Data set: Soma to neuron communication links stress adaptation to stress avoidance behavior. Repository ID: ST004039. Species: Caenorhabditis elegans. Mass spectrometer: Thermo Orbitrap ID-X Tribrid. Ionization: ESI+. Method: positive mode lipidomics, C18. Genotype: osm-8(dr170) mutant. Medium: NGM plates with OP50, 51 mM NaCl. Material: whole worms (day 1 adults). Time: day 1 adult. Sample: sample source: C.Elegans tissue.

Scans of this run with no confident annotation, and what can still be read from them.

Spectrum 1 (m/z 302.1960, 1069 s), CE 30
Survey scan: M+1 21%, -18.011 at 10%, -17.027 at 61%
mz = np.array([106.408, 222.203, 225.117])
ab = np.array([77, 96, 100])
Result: Best ion formula, uncertain: C15H28NO5+. A better scan would help confirm this. Much of the strong signal is not assigned to this ion.

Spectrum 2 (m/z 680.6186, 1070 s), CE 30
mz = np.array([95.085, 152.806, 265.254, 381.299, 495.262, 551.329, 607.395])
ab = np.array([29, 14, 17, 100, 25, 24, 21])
ann = ["C7H11+", "", "", "C23H41O4+", "", "", ""]
Result: Best ion formula, uncertain: C42H82NO5+. The spectrum may be mixed.

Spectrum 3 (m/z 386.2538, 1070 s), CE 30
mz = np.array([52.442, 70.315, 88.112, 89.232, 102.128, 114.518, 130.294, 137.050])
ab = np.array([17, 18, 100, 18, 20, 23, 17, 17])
ann = ["", "", "C5H14N+", "", "C6H16N+", "", "", ""]
Result: Best ion formula, uncertain: C20H36NO6+. A better scan would help confirm this. The spectrum may be mixed.

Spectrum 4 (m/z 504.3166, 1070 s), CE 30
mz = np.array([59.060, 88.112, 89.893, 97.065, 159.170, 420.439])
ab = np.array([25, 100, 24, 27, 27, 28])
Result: Low-mass fragments fit 97.065 C6H9O+, 88.112 C5H14N+, 59.060 C2H7N2+. The spectrum may be mixed.

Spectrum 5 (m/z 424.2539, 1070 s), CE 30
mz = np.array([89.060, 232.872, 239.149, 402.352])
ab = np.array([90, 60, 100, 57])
ann = ["C4H9O2+", "", "C10H23O6+", ""]
Result: Best ion formula, uncertain: C19H38NO9+. This ion alone may not settle the call. The spectrum may be mixed.

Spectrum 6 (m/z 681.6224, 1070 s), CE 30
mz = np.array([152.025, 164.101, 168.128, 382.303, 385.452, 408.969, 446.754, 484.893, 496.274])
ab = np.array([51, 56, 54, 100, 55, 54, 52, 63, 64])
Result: The ion is C42H82NO5+. What was isolated is the M+1 isotope of that ion. The spectrum may be mixed.

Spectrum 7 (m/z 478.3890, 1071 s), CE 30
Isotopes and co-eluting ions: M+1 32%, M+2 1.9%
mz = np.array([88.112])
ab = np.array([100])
ann = ["C5H14N+"]
Result: The ion is C29H52NO4+. Likely class: Steroids and steroid derivatives.

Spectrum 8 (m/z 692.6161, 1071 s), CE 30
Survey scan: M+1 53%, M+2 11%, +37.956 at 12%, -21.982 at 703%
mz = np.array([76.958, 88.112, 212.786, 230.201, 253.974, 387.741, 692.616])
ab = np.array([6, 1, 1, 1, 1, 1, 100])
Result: The ion is C41H83NNaO5+. This ion alone may not settle the call.

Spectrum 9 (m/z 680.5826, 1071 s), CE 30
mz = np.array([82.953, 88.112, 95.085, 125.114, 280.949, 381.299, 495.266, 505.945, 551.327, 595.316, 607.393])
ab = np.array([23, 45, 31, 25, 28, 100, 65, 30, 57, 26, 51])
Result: Best ion formula, uncertain: C41H78NO6+. Much of the strong signal is not assigned to this ion. The spectrum may be mixed.

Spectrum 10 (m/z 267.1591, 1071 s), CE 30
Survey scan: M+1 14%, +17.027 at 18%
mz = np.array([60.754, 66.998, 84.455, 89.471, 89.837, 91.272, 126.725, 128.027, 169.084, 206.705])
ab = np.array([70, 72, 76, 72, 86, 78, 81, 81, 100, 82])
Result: The ion is C15H23O4+. A better scan would help confirm this. Much of the strong signal is not assigned to this ion.

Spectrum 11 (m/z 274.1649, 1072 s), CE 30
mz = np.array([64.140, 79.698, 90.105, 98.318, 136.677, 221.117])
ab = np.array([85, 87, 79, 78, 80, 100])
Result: The ion is C13H24NO5+. A better scan would help confirm this. The spectrum may be mixed.

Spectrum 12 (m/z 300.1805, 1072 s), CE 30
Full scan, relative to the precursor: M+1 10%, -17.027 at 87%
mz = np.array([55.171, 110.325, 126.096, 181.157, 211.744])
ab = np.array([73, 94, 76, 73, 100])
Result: Best ion formula, uncertain: C15H26NO5+. A better scan would help confirm this. Much of the strong signal is not assigned to this ion.

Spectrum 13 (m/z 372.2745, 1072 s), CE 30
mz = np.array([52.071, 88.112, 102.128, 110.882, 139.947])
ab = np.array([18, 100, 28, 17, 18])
ann = ["", "C5H14N+", "C6H16N+", "", ""]
Result: Best ion formula, uncertain: C20H38NO5+. The spectrum may be mixed.
Ranked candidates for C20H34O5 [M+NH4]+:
- 26% PGD1, CCCCCC(O)C=CC1C(=O)CC(O)C1CCCCCCC(=O)O
- 3% alprostadil, CCCCCC(O)C=CC1C(O)CC(=O)C1CCCCCCC(=O)O
- 71% other

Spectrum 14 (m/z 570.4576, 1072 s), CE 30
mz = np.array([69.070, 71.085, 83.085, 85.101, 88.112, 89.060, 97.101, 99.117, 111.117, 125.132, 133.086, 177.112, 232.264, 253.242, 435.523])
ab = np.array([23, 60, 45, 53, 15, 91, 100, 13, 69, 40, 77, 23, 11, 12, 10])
ann = ["C5H9+", "C5H11+", "C6H11+", "C6H13+", "", "C4H9O2+", "C7H13+", "C7H15+", "C8H15+", "C9H17+", "C6H13O3+", "C8H17O4+", "", "", ""]
Result: Tentatively CCCCCCCCCCCCCOCCOCCOCCOCCOCCOCCOCCOCCO or a related isomer (C29H60O9, [M+NH4]+). The spectrum may be mixed.
Ranked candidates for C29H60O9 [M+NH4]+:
- 11% CCCCCCCCCCCCCOCCOCCOCCOCCOCCOCCOCCOCCO
- 4% CC(C)CCCCCCCCCCOCCOCCOCCOCCOCCOCCOCCOCCO
- 85% other

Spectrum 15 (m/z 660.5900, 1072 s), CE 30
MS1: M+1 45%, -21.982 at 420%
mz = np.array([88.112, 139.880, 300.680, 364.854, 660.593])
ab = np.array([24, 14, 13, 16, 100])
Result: The ion is C40H79NNaO4+. This ion alone may not settle the call.

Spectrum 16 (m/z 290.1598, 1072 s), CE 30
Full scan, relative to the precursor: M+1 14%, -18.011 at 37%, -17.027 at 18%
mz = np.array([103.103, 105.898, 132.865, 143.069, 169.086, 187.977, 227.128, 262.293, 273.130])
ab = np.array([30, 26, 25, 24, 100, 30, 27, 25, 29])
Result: Best ion formula, uncertain: C13H24NO6+.

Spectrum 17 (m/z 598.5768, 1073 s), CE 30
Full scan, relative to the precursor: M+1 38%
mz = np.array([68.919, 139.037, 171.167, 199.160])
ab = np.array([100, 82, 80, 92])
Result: Best ion formula, uncertain: C37H76NO4+. A better scan would help confirm this. Much of the strong signal is not assigned to this ion.

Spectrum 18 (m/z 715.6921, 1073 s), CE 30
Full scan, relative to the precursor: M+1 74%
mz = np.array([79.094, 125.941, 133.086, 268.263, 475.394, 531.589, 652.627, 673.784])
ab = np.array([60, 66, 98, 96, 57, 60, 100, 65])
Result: Best ion formula, uncertain: C43H91N2O5+. A better scan would help confirm this.

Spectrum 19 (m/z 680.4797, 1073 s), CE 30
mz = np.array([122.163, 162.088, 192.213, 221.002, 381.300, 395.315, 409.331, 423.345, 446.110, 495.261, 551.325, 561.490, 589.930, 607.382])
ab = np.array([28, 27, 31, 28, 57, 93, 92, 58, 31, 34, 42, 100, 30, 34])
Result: Best ion formula, uncertain: C42H67NO4P+. A better scan would help confirm this. The spectrum may be mixed.

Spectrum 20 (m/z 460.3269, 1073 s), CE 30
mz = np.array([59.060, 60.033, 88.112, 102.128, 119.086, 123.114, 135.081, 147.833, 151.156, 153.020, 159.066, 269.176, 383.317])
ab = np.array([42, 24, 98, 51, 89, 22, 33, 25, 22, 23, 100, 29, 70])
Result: Low-mass fragments fit 159.066 C8H7N4+, 135.081 C9H11O+, 119.086 C9H11+, 102.128 C6H16N+, 88.112 C5H14N+, 59.060 C2H7N2+. The spectrum may be mixed.

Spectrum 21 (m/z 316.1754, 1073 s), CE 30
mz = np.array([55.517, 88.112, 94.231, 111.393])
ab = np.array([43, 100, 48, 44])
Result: Best ion formula, uncertain: C15H26NO6+. This ion alone may not settle the call. The spectrum may be mixed.

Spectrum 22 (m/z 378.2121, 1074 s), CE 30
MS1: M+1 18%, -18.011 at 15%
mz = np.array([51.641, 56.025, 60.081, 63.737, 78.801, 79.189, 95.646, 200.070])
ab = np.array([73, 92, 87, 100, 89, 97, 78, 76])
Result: The ion is C17H32NO8+. A better scan would help confirm this. Much of the strong signal is not assigned to this ion.
